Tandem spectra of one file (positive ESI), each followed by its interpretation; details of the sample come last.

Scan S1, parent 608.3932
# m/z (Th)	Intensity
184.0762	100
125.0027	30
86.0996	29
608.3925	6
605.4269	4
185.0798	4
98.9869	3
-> Tentatively the lipid PC 22:1;O (C30H58NO9P, [M+H]+). Elutes at 199 s.

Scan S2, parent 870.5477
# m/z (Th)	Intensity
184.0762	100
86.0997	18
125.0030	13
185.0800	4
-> Ion formula probably C46H81NO12P+. Class: Glycerophospholipids. Elutes at 226 s.
Candidates, with the chance of each: CCCCCC(O)C=CC1C(=O)CC(O)C1CCCCCCC(=O)OC(COC(=O)CCCCCCCCc1oc(CCC)c(C)c1C)COP(=O)(O)OCC[N+](C)(C)C as [M+H]+ 0.15; CCCCCC(O)C=CC1C(=O)CC(O)C1CCCCCCC(=O)OCC(COP(=O)(O)OCC[N+](C)(C)C)OC(=O)CCCCCCCCc1oc(CCC)c(C)c1C as [M+H]+ 0.08; CCC=CCC(C=CC1C2CC(OO2)C1CC=CCCCC(=O)OC(COC(=O)CCCCCCCC=CCCCCCCCC)COP(=O)([O-])OCC[N+](C)(C)C)OO as [M+H]+ 0.03; not listed 0.74

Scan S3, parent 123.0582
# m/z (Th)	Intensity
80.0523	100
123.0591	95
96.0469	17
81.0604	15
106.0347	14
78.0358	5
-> Mass differences fit HCN to 96.0469, HNCO to 80.0523. Elutes at 226 s.

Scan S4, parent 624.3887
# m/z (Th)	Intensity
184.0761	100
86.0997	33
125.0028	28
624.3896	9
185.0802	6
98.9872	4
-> Tentatively the lipid PC 22:1;O2 (C30H58NO10P, [M+H]+). Elutes at 200 s.

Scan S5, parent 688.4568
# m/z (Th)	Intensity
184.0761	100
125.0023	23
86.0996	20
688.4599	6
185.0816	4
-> Ion formula probably C36H67NO9P+. Class: Glycerophospholipids. Elutes at 219 s.

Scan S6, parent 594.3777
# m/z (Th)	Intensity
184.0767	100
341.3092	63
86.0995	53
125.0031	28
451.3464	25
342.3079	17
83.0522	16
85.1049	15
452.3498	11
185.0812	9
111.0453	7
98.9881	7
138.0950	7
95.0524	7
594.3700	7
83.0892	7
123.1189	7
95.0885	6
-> The ion is C29H57NO9P+. This scan alone may not settle the call. Elutes at 208 s.

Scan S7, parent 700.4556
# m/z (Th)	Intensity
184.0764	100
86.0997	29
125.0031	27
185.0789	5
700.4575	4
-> Ion formula probably C35H68NNaO9P+. Class: Glycerophospholipids. This ion alone may not settle the call. Elutes at 218 s.

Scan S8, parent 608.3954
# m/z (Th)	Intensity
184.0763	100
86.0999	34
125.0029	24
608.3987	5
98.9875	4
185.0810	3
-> Tentatively the lipid PC 22:1;O (C30H58NO9P, [M+H]+). Elutes at 227 s.

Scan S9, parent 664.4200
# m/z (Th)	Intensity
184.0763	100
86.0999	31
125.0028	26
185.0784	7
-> Ion formula probably C33H63NO10P+. Elutes at 206 s.

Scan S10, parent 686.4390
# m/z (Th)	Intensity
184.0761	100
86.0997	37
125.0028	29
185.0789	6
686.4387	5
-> Ion formula probably C36H65NO9P+. Class: Glycerophospholipids. Elutes at 211 s.

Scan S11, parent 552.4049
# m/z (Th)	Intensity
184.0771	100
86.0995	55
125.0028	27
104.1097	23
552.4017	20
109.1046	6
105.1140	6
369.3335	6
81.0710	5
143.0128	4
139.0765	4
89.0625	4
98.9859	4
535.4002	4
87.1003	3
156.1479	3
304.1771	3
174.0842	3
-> The ion is C28H59NO7P+. This scan alone may not settle the call. Elutes at 217 s.

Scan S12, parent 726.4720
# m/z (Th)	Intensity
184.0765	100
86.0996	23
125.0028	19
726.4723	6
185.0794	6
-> Ion formula probably C39H69NO9P+. This ion alone may not settle the call. Elutes at 226 s.

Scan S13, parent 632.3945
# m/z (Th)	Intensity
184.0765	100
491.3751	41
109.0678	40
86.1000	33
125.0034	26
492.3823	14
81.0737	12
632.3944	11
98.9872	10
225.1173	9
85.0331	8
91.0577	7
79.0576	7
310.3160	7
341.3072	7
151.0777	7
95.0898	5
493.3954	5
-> Ion formula probably C32H59NO9P+. Elutes at 215 s.

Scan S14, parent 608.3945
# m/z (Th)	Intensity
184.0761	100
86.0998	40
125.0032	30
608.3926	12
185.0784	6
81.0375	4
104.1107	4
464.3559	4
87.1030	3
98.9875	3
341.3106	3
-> Tentatively the lipid PC 22:1;O (C30H58NO9P, [M+H]+). Elutes at 229 s.

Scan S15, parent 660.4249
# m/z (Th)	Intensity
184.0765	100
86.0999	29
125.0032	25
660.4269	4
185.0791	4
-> Tentatively the lipid PC 26:2;O2 (C34H64NO10P, [M+H-H2O]+). Elutes at 203 s.

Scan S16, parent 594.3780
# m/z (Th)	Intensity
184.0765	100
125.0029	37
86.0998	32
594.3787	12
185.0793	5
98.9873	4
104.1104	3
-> Probably PC 21:1;O, C29H57NO9P, as [M]+. Elutes at 191 s.

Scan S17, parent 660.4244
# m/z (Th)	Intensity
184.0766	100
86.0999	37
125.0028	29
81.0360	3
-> Tentatively the lipid PC 26:2;O2 (C34H64NO10P, [M+H-H2O]+). Elutes at 206 s.

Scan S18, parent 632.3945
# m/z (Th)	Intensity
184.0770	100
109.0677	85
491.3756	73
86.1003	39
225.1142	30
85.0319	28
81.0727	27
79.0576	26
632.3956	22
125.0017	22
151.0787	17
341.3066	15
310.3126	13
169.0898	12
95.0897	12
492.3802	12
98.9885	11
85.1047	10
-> The ion is C32H59NO9P+. This scan alone may not settle the call. Elutes at 216 s.

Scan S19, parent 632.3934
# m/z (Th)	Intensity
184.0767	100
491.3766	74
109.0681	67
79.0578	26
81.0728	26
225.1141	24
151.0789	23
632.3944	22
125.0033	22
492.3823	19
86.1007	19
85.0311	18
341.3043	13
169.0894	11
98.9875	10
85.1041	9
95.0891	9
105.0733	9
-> The ion is C32H59NO9P+. This scan alone may not settle the call. Elutes at 217 s.

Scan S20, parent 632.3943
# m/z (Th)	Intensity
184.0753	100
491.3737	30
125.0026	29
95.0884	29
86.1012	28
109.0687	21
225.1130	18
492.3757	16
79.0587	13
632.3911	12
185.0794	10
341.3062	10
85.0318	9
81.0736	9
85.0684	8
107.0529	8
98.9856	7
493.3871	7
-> The ion is C32H59NO9P+. Class: Glycerophospholipids. This scan alone may not settle the call. Elutes at 222 s.

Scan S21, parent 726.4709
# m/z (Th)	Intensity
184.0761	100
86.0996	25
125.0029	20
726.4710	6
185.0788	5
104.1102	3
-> Ion formula probably C39H69NO9P+. This ion alone may not settle the call. Elutes at 225 s.

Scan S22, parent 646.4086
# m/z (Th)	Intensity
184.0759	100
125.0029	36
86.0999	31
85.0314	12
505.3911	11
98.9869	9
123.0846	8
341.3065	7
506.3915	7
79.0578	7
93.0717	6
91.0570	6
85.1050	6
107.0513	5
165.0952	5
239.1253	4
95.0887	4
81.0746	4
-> Ion formula probably C33H61NO9P+. This scan alone may not settle the call. Elutes at 225 s.

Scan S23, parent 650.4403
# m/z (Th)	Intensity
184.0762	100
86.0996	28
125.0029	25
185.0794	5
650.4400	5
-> Probably PC 25:1;O, C33H65NO9P, as [M]+. Elutes at 207 s.

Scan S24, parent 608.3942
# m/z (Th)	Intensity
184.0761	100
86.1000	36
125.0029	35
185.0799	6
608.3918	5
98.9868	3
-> Tentatively the lipid PC 22:1;O (C30H58NO9P, [M+H]+). Elutes at 222 s.

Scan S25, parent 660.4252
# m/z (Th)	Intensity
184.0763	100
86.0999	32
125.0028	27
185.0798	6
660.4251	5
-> Tentatively the lipid PC 26:2;O2 (C34H64NO10P, [M+H-H2O]+). Elutes at 201 s.

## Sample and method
Organism: Mus musculus
MS platform: maXis
Health: chronic Trypanosoma cruzi infection (Chagas disease)
Material: heart tissue
Title: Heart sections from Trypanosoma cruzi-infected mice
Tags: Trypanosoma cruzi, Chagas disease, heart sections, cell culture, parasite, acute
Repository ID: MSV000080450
